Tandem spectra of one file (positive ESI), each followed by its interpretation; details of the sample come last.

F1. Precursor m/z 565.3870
**Large (> 30 %)** 221.0804 [C12H13O4+]; 291.1580 [C17H23O4+]; 293.1379 [C16H21O5+]; 305.1379 [C17H21O5+]; 441.2625 [C27H37O5+]
**Medium (5–30 %)** 95.0851 [C7H11+]; 109.1008 [C8H13+]; 123.1165 [C9H15+]; 135.1166 [C10H15+]; 147.1164 [C11H15+]; 203.1792 [C15H23+]; 237.2210 [C16H29O+]; 239.0904 [C12H15O5+]; 289.1423 [C17H21O4+]; 307.1532 [C17H23O5+]; 357.2058 [C22H29O4+]; 361.1997 [C21H29O5+]; 363.2148 [C21H31O5+]; 373.1995 [C22H29O5+]; 425.2679 [C27H37O4+]; 497.3262 [C31H45O5+ (loss of C5H8)]; 509.3239 [C32H45O5+ (loss of C4H8)]
-> Likely formula C36H52O5 ([M+H]+, ion C36H53O5+). Elutes at 15.2 min.
Candidates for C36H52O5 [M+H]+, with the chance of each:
  CCC(C)C(=O)C12C(=O)C3=C(OC(C)(C)C4OC34)C(CC=C(C)C)(CC(CC=C(C)C)C1(C)CCC=C(C)C)C2=O (in silico), p=14%
  not listed, p=86%

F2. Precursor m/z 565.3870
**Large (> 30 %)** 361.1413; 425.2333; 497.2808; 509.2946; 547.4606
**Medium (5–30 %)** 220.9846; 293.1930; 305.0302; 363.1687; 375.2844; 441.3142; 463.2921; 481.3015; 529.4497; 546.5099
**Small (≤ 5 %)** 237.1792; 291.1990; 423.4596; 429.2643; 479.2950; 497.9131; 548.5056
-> Best ion formula, uncertain: C36H53O5+. This scan alone may not settle the call. Some main peaks are unassigned, so the spectrum may be mixed. Elutes at 15.2 min.

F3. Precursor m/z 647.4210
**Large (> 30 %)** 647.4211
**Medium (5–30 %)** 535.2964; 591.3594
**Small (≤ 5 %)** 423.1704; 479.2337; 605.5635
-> Neutral losses: C4H8 to 591.3594. Candidate ion formulas, none certain: C30H63O14+ 0.23. Elutes at 15.3 min.

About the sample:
Source given for the study: soil microbial community
Mass spectrometer: LTQ Orbitrap Velos Pro
Preparation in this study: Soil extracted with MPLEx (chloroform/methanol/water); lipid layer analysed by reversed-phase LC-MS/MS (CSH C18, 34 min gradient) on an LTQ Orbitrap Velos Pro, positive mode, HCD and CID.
Sample: treatment: rewetting with water to 19% gravimetric water; time: 180 min after wet-up; material: arid grassland soil; method: LC-MS/MS positive mode, reversed-phase lipidomics
Title: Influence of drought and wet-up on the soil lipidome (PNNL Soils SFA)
Tags: soil lipidomics, drought, wet-up
